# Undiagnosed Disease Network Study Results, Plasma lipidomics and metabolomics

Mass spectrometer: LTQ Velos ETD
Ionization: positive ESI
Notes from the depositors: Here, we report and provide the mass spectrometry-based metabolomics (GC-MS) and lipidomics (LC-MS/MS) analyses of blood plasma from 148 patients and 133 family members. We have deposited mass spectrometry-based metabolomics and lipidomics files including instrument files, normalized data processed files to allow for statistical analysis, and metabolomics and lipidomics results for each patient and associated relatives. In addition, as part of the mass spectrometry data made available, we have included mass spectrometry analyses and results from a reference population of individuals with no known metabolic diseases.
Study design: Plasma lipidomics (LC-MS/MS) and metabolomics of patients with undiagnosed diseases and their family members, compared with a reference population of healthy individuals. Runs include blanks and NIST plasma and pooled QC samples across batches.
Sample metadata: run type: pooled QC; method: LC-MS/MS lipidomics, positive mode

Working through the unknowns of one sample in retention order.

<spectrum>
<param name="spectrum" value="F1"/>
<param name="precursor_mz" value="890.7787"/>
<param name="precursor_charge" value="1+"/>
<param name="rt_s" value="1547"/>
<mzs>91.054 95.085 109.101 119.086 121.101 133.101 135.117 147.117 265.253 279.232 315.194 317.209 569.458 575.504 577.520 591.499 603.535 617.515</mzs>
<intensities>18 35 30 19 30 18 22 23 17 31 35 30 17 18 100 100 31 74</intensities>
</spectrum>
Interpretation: Ion formula probably C55H104NO7+.
Annotated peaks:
  m/z 91.054 C7H7+
  m/z 95.085 C7H11+
  m/z 109.101 C8H13+
  m/z 119.086 C9H11+
  m/z 121.101 C9H13+
  m/z 133.101 C10H13+
  m/z 135.117 C10H15+
  m/z 147.117 C11H15+
  m/z 265.253 C18H33O+
  m/z 279.232 C18H31O2+
  m/z 575.504 C37H67O4+
  m/z 577.520 C37H69O4+
  m/z 591.499 C37H67O5+
  m/z 603.535 C39H71O4+
  m/z 617.515 C39H69O5+

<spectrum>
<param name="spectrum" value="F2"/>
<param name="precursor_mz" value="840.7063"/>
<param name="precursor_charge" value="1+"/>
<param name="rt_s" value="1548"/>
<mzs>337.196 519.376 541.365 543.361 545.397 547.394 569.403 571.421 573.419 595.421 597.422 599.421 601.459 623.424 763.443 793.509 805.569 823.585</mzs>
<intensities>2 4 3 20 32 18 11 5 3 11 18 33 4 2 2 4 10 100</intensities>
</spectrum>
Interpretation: The ion is C53H94NO6+. This scan alone may not settle the call. Much of the strong signal is not assigned to this ion.

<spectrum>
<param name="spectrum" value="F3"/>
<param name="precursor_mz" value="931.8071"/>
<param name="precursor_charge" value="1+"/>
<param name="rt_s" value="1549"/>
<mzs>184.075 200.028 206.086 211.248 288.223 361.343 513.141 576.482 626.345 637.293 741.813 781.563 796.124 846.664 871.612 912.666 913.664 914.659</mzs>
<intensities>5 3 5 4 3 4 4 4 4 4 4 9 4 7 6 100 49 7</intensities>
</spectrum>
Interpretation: Ion formula probably C57H107N2O7+. Another ion of the same compound would help confirm this.

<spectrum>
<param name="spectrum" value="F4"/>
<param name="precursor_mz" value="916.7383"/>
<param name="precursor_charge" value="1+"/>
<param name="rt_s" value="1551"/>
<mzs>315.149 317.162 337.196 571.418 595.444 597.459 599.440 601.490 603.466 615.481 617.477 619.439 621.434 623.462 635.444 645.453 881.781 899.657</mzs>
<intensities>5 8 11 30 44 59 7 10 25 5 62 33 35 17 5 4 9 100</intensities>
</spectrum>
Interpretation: Ion formula probably C59H98NO6+.

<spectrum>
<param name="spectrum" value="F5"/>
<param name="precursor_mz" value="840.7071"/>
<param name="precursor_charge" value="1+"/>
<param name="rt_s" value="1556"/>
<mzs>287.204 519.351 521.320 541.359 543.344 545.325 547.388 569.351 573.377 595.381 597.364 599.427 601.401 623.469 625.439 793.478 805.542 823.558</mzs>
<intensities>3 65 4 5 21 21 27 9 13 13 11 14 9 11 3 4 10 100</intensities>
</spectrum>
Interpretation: Ion formula probably C53H94NO6+. Much of the strong signal is not assigned to this ion.

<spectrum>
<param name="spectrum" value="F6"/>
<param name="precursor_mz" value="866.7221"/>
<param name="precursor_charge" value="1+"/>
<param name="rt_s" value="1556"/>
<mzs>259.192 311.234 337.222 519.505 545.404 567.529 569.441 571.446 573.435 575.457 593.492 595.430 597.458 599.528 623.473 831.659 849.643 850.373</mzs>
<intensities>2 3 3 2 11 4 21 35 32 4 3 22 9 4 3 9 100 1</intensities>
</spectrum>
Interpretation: Ion formula probably C55H96NO6+. Much of the strong signal is not assigned to this ion.

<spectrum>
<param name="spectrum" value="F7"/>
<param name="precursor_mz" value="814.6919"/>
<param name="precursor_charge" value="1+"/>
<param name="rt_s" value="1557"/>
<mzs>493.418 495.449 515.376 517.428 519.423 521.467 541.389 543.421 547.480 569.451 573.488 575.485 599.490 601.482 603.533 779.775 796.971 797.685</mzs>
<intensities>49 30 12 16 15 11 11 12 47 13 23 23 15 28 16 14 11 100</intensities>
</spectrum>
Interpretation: Ion formula probably C51H92NO6+.

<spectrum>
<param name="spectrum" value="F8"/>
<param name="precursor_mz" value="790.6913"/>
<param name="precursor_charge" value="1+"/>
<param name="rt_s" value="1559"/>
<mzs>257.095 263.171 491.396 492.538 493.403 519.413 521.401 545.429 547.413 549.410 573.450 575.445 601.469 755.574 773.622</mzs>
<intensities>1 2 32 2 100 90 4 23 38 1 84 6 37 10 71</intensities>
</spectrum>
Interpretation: The ion is C49H92NO6+. This scan alone may not settle the call. Much of the strong signal is not assigned to this ion.

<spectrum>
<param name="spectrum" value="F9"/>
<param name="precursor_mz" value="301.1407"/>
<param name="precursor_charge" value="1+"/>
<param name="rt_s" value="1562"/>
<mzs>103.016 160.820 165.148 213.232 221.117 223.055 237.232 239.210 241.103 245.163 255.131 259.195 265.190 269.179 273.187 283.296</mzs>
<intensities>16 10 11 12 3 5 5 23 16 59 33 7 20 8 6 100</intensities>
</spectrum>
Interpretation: The ion is C16H22NaO4+. Another ion of the same compound would help confirm this. Much of the strong signal is not assigned to this ion.

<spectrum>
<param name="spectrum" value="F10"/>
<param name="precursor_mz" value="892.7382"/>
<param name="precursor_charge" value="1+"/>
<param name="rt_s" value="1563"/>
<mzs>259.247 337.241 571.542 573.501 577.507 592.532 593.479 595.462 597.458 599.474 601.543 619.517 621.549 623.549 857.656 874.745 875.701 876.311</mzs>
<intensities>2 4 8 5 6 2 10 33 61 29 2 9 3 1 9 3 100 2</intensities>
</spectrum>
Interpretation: Ion formula probably C57H98NO6+.

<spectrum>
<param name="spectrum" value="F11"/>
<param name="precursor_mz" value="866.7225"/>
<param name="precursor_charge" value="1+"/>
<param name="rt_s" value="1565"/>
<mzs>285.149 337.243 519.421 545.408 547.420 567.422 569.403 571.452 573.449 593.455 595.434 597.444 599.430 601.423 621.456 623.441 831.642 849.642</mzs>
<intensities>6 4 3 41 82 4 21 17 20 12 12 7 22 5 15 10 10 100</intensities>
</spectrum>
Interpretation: Ion formula probably C55H96NO6+.

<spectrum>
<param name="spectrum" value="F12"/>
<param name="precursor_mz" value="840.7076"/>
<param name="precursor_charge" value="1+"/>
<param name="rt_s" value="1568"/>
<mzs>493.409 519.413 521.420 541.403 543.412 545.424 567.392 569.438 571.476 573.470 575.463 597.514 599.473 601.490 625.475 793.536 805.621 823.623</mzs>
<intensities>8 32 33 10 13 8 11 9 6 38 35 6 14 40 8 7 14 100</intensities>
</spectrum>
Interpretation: Ion formula probably C53H94NO6+. Much of the strong signal is not assigned to this ion.

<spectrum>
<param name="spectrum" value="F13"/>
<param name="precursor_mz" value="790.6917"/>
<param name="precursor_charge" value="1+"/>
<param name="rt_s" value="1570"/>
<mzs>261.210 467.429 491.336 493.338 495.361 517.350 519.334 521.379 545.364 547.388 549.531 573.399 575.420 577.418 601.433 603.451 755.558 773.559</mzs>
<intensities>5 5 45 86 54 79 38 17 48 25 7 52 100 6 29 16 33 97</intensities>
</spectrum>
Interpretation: Ion formula probably C49H92NO6+. Much of the strong signal is not assigned to this ion.

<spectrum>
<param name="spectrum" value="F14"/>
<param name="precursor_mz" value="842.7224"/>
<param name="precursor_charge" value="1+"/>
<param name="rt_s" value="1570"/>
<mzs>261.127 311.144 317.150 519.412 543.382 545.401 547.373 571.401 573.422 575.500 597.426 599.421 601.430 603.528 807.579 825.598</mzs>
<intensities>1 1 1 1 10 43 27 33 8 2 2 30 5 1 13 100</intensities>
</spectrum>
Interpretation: The ion is C53H96NO6+. This scan alone may not settle the call. Much of the strong signal is not assigned to this ion.

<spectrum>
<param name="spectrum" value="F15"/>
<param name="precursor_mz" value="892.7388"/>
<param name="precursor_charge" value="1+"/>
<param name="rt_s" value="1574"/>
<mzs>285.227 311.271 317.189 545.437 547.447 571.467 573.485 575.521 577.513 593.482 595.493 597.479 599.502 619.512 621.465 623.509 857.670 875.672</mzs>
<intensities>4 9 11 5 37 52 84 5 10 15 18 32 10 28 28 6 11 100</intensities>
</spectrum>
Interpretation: The ion is C57H98NO6+.
